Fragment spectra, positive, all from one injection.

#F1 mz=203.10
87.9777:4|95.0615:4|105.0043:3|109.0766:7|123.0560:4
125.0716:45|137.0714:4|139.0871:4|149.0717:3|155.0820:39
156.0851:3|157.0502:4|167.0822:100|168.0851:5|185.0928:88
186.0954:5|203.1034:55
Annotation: No confident match or formula. Elutes at 493 s.

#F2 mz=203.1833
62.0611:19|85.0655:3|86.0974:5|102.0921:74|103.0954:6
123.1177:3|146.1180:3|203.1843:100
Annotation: Composition C11H24NO2+; not identified further. Likely class: Piperidines. What was isolated is the M+1 isotope of that ion. Elutes at 406 s.

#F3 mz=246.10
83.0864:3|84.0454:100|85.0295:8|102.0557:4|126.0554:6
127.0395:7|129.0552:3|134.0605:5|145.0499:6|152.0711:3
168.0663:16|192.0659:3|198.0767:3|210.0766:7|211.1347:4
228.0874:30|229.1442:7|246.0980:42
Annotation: Fragments with one fitting formula: 168.0663 C8H10NO3+, 126.0554 C6H8NO2+, 84.0454 C4H6NO+. Often a marker: 84.0454 (glutamate or glutamine fragment); isomers are possible. Elutes at 370 s.

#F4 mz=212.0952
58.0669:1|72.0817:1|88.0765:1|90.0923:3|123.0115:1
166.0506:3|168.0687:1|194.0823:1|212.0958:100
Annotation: Fragments with one fitting formula: 90.0923 C4H12NO+, 88.0765 C4H10NO+, 72.0817 C4H10N+. Elutes at 386 s.

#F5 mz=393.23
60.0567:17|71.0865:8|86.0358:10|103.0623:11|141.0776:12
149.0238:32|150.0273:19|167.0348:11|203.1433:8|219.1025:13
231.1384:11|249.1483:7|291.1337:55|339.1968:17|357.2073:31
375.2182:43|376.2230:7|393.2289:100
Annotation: Fragments with one fitting formula: 141.0776 C5H9N4O+. Elutes at 383 s.

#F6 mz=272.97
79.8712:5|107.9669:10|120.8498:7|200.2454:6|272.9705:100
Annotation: Reads as inorganic or metal-containing ion. Elutes at 475 s.

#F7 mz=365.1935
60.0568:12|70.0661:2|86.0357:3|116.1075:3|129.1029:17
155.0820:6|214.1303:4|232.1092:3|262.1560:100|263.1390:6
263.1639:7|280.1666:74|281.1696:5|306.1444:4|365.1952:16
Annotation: Fragments with one fitting formula: 155.0820 C7H11N2O2+, 129.1029 C6H13N2O+. Elutes at 397 s.

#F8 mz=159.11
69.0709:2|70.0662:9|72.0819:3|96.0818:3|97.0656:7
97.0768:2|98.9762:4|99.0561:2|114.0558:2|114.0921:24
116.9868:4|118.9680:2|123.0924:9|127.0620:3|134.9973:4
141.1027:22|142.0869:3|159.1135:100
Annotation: Unassigned. Elutes at 496 s.

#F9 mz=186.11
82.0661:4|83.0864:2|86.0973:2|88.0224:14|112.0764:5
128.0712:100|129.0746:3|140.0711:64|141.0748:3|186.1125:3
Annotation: Fragments with one fitting formula: 140.0711 C7H10NO2+, 128.0712 C6H10NO2+. Elutes at 385 s.

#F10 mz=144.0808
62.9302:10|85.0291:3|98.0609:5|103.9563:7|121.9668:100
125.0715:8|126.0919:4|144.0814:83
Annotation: Reads as inorganic or metal-containing ion. Elutes at 414 s.

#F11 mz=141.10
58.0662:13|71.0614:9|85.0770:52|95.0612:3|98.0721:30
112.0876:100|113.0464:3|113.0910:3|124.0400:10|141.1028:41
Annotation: Fragments with one fitting formula: 112.0876 C5H10N3+, 85.0770 C4H9N2+. Elutes at 386 s.

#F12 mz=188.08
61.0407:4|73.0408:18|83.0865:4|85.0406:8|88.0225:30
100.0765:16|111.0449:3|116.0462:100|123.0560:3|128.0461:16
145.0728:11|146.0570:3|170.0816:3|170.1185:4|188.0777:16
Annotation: Fragments with one fitting formula: 85.0406 C3H5N2O+. Elutes at 361 s.

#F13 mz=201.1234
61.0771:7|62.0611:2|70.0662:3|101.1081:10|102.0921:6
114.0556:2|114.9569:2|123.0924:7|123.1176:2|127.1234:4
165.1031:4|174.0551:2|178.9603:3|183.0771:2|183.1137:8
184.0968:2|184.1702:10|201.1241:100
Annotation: Fragments with one fitting formula: 127.1234 C7H15N2+, 123.1176 C9H15+, 123.0924 C7H11N2+, 114.0556 C5H8NO2+, 102.0921 C5H12NO+, 101.1081 C5H13N2+. Elutes at 418 s.

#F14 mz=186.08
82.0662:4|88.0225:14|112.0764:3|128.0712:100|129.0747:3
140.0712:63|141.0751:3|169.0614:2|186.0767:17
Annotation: Unassigned. Elutes at 382 s.

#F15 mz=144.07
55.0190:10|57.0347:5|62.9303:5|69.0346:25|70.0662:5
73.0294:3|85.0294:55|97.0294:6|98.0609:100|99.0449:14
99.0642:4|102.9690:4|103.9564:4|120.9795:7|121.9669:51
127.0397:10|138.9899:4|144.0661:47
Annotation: Unknown. Elutes at 471 s.

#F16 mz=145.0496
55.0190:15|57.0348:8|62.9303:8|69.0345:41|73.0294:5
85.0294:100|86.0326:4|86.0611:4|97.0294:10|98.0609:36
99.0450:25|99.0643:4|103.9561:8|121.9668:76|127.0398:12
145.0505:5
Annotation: Fragments with one fitting formula: 127.0398 C6H7O3+, 99.0450 C5H7O2+, 97.0294 C5H5O2+, 85.0294 C4H5O2+. Elutes at 468 s.

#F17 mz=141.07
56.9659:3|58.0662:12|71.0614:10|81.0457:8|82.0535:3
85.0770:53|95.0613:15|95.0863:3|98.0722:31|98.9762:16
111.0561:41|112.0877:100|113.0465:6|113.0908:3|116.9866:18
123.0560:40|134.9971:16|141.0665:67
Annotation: Not annotated. Elutes at 422 s.

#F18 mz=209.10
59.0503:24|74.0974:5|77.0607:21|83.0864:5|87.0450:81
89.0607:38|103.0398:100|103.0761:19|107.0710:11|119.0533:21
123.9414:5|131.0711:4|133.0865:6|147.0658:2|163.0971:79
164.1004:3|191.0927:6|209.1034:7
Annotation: Unknown. Elutes at 397 s.

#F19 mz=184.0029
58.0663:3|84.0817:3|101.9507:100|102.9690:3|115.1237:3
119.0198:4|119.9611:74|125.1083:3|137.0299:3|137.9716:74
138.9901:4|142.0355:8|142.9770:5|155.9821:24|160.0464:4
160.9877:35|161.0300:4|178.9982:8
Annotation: Reads as inorganic or metal-containing ion. Elutes at 429 s.

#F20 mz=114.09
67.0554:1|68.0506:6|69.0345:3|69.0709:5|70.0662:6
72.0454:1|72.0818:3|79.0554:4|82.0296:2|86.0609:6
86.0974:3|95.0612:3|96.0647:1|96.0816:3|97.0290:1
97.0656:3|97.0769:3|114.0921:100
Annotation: Unknown. Elutes at 415 s.

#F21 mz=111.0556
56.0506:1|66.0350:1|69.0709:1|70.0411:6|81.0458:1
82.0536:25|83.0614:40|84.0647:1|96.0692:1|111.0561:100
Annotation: Fragments with one fitting formula: 83.0614 C4H7N2+. Elutes at 359 s.

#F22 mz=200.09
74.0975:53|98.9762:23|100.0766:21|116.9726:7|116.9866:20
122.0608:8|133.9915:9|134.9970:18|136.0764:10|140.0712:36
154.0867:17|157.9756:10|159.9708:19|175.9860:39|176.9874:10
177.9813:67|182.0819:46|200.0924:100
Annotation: Fragments with one fitting formula: 100.0766 C5H10NO+. Elutes at 468 s.

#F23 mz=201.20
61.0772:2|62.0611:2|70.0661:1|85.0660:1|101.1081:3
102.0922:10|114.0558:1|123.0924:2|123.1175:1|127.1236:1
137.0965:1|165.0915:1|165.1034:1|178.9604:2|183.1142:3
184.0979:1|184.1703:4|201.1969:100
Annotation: Not annotated. Elutes at 412 s.

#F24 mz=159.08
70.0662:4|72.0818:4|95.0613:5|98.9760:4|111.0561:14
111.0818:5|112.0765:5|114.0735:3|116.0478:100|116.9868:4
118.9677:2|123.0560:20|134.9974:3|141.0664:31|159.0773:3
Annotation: No confident match or formula. Elutes at 439 s.

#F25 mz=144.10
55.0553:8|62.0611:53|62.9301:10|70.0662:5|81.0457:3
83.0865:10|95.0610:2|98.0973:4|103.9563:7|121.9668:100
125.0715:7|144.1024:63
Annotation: No confident match or formula. Elutes at 387 s.

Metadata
Species: Avena barbata
Acquired on: Q Exactive
Preparation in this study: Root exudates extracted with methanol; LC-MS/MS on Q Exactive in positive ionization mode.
Sample: method: positive mode, MS/MS, Q Exactive; extract: methanol; time: 12 weeks; setting: hydroponic culture; material: root exudate
Project: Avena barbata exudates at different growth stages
Tags: Plant exudates, LCMS, Avena
MassIVE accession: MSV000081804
